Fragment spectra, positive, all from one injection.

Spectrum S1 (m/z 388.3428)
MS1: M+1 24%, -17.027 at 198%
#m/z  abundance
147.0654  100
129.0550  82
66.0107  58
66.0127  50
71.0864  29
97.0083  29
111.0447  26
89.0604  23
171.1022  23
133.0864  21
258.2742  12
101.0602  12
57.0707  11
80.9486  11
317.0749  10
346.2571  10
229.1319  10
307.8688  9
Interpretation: [M+NH4]+ of C22H42O4; a weak lead is Di(2-ethylhexyl) adipate, CCCCC(CC)COC(=O)CCCCC(=O)OCC(CC)CCCC or something close to it. (p = 0.67). Retention 6.9 min. Collision energy 27.5.
Peak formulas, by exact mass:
171.1022 C9H15O3+
147.0654 C6H11O4+
129.0550 C6H9O3+
111.0447 C6H7O2+
101.0602 C5H9O2+
71.0864 C5H11+
66.0107 C4H2O+•
57.0707 C4H9+
Chance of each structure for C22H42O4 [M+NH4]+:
46% Di(2-ethylhexyl) adipate, CCCCC(CC)COC(=O)CCCCC(=O)OCC(CC)CCCC
5% dioctan-2-yl hexanedioate, CCCCCCC(C)OC(=O)CCCCC(=O)OC(C)CCCCCC
3% Dioctyl adipate, CCCCCCCCOC(=O)CCCCC(=O)OCCCCCCCC
46% other

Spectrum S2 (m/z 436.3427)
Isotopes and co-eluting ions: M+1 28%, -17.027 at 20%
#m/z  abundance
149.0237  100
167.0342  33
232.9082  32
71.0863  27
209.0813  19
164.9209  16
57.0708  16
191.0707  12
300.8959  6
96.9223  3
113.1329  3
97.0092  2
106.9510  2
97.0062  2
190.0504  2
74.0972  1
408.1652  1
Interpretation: [M+NH4]+ of C26H42O4; a weak lead is Diisononyl phthalate, CC(C)CCCCCCOC(=O)c1ccccc1C(=O)OCCCCCCC(C)C or something close to it. (p = 0.68). Retention 6.9 min. Collision energy 27.5.
Peak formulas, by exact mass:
209.0813 C11H13O4+
191.0707 C11H11O3+
167.0342 C8H7O4+
149.0237 C8H5O3+
71.0863 C5H11+
57.0708 C4H9+
Chance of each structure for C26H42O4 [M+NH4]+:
27% Diisononyl phthalate, CC(C)CCCCCCOC(=O)c1ccccc1C(=O)OCCCCCCC(C)C
3% 3-O-pentadecyl 1-O-propyl benzene-1,3-dicarboxylate, CCCCCCCCCCCCCCCOC(=O)c1cccc(C(=O)OCCC)c1
3% Dinonyl phthalate, CCCCCCCCCOC(=O)c1ccccc1C(=O)OCCCCCCCCC
3% Octyl decyl phthalate, CCCCCCCCCCOC(=O)c1ccccc1C(=O)OCCCCCCCC
64% other

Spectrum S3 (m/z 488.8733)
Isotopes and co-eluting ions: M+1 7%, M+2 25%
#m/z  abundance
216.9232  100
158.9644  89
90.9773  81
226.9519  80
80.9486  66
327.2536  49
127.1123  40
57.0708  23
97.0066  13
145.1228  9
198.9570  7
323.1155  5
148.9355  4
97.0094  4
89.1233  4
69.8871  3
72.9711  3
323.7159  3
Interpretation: Likely inorganic or metal-containing ion. (p = 0.80). Retention 7.0 min. Collision energy 27.5.

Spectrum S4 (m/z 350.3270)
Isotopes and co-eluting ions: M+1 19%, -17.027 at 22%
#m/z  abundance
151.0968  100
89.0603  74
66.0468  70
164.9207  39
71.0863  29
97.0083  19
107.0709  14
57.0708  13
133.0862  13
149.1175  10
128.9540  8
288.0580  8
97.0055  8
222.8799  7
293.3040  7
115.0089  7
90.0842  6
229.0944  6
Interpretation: Likely formula C19H40O4 ([M+NH4]+, ion C19H44NO4+). Class: Organooxygen compounds. (p = 0.89). Retention 7.0 min. Collision energy 27.5.
Peak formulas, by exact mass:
151.0968 C6H15O4+ (C13H29N lost)
149.1175 C7H17O3+
107.0709 C4H11O3+
71.0863 C5H11+
57.0708 C4H9+
Chance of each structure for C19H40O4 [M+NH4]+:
49% 2-[2-(2-tridecoxyethoxy)ethoxy]ethanol, CCCCCCCCCCCCCOCCOCCOCCO
5% 2-[2-(2-tridecan-2-yloxyethoxy)ethoxy]ethanol, CCCCCCCCCCCC(C)OCCOCCOCCO
46% other

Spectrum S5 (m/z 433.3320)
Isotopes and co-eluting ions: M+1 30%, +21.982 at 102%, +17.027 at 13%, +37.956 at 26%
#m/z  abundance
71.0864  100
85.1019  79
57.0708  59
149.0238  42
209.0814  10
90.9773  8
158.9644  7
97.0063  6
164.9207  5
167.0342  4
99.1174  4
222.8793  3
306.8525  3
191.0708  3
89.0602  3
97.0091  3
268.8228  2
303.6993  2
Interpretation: Likely formula C27H44O4 ([M+H]+, ion C27H45O4+). Class: Benzene and substituted derivatives. (p = 0.90). Retention 7.0 min. Collision energy 27.5.
Peak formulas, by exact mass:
209.0814 C11H13O4+
149.0238 C8H5O3+
85.1019 C6H13+
71.0864 C5H11+
57.0708 C4H9+
Chance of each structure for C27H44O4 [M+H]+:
14% CC(C)CCCCCCCOC(=O)c1ccccc1C(=O)OCCCCCCC(C)C
9% 2-O-decyl 1-O-nonyl benzene-1,2-dicarboxylate, CCCCCCCCCCOC(=O)c1ccccc1C(=O)OCCCCCCCCC
77% other

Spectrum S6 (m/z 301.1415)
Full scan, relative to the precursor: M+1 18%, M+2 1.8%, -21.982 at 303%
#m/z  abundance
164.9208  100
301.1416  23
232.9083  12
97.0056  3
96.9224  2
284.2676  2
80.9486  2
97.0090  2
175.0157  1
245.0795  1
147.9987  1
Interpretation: Composition C16H22NaO4+; not identified further. Another ion of the same compound would help confirm this. Much of the strong signal is not assigned to this ion. Retention 7.0 min. Collision energy 27.5.

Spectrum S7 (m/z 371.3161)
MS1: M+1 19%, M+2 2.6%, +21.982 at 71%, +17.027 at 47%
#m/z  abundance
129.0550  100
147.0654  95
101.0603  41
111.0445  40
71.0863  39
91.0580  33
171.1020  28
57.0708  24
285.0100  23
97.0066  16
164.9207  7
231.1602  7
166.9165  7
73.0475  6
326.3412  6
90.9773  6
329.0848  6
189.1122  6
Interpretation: [M+H]+ of C22H42O4, probably Di(2-ethylhexyl) adipate, CCCCC(CC)COC(=O)CCCCC(=O)OCC(CC)CCCC. Class: Fatty Acyls. (p = 0.85). Retention 7.0 min. Collision energy 27.5.
Peak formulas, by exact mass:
231.1602 C12H23O4+ (C10H20 lost)
189.1122 C9H17O4+ (C13H26 lost)
171.1020 C9H15O3+
147.0654 C6H11O4+
129.0550 C6H9O3+
111.0445 C6H7O2+
101.0603 C5H9O2+
71.0863 C5H11+
57.0708 C4H9+ (*CCCC)
Chance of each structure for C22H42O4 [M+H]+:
85% Di(2-ethylhexyl) adipate, CCCCC(CC)COC(=O)CCCCC(=O)OCC(CC)CCCC
15% other

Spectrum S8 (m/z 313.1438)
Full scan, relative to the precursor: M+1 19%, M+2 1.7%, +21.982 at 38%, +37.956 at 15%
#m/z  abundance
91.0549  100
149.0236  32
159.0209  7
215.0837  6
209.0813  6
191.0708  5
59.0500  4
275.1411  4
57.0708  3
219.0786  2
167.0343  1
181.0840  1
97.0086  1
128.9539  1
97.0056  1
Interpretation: Likely Benzyl butyl phthalate, CCCCOC(=O)c1ccccc1C(=O)OCc1ccccc1 or a close isomer (C19H20O4, [M+H]+). Class: Benzene and substituted derivatives. (p = 0.83). Retention 7.0 min. Collision energy 27.5.
Peak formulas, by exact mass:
209.0813 C11H13O4+ (C8H8 lost)
191.0708 C11H11O3+ (C8H10O lost)
149.0236 C8H5O3+ (C11H16O lost)
91.0549 C7H7+
Chance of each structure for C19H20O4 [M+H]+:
83% Benzyl butyl phthalate, CCCCOC(=O)c1ccccc1C(=O)OCc1ccccc1
17% other

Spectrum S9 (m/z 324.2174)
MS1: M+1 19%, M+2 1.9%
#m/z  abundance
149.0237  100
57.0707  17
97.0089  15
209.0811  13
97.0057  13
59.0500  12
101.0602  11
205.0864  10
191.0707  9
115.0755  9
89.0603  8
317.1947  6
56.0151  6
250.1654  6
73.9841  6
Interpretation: Likely formula C18H26O4 ([M+NH4]+, ion C18H30NO4+). Class: Benzene and substituted derivatives. (p = 0.72). Retention 7.0 min. Collision energy 27.5.
Peak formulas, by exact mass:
209.0811 C11H13O4+ (C7H17N lost)
149.0237 C8H5O3+ (C10H25NO lost)
115.0755 C6H11O2+
101.0602 C5H9O2+
59.0500 C3H7O+
57.0707 C4H9+
Chance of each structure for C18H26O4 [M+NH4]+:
16% 2-O-heptyl 1-O-propyl benzene-1,2-dicarboxylate, CCCCCCCOC(=O)c1ccccc1C(=O)OCCC
6% CCCOC(=O)c1ccccc1C(=O)OC(C(C)C)C(C)C
5% 4-O-heptyl 1-O-propyl benzene-1,4-dicarboxylate, CCCCCCCOC(=O)c1ccc(C(=O)OCCC)cc1
3% 3-O-heptyl 1-O-propyl benzene-1,3-dicarboxylate, CCCCCCCOC(=O)c1cccc(C(=O)OCCC)c1
70% other

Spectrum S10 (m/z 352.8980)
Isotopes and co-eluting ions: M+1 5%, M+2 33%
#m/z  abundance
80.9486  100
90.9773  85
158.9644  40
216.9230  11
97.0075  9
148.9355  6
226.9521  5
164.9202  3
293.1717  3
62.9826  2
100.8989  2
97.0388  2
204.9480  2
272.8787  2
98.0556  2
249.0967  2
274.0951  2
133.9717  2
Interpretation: Likely inorganic or metal-containing ion. (p = 0.80). Retention 7.0 min. Collision energy 27.5.

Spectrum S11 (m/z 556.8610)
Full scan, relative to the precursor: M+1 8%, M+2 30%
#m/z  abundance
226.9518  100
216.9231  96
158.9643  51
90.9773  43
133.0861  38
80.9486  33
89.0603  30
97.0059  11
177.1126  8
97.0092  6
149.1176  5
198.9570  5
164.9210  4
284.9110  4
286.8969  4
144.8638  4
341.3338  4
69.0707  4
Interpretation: Likely inorganic or metal-containing ion. (p = 0.80). Retention 7.0 min. Collision energy 27.5.

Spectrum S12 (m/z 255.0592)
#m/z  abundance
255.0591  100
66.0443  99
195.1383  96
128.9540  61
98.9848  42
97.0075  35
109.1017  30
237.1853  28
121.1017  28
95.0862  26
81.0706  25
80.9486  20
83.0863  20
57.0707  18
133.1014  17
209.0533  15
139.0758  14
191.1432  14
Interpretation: Unknown. The spectrum may be mixed. Retention 7.1 min. Collision energy 27.5.

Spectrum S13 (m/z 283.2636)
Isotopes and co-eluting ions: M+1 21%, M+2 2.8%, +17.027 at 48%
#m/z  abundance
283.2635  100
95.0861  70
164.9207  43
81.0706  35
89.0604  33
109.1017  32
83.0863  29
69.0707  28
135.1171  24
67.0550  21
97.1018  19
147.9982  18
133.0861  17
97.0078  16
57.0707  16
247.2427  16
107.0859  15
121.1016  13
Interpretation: Likely formula C18H34O2 ([M+H]+, ion C18H35O2+). (p = 0.78). Retention 7.1 min. Collision energy 27.5.
Peak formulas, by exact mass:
283.2635 precursor
247.2427 C18H31+ (2 H2O lost)
135.1171 C10H15+ (C8H20O2 lost)
121.1016 C9H13+ (C9H22O2 lost)
109.1017 C8H13+ (C10H22O2 lost)
107.0859 C8H11+ (C10H24O2 lost)
97.1018 C7H13+ (C11H22O2 lost)
95.0861 C7H11+ (C11H24O2 lost)
83.0863 C6H11+
81.0706 C6H9+
69.0707 C5H9+
67.0550 C5H7+
57.0707 C4H9+

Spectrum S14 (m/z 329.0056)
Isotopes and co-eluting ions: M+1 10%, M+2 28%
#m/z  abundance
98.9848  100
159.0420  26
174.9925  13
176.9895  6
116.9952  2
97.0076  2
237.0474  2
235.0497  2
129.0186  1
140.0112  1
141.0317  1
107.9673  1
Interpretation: Best ion formula, uncertain: C9H19Cl3O4P+. The selected precursor is its M+2 isotope peak. Retention 7.1 min. Collision energy 27.5.

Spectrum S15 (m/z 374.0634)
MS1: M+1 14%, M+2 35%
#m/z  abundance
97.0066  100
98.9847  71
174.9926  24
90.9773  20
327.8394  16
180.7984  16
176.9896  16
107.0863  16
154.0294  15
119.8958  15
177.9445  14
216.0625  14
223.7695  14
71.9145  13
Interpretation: Likely inorganic or metal-containing ion. A better scan would help confirm this. (p = 0.78). Retention 7.1 min. Collision energy 27.5.

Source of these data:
Organism or sample type: Homo sapiens
Mass spectrometer: Thermo Q Exactive Orbitrap
Material: Adipocyte spheroids
Treatment: adipogenic differentiation cocktail
Strain: TERT-hWA
Extract: ACN phase
Time: day 12
Method: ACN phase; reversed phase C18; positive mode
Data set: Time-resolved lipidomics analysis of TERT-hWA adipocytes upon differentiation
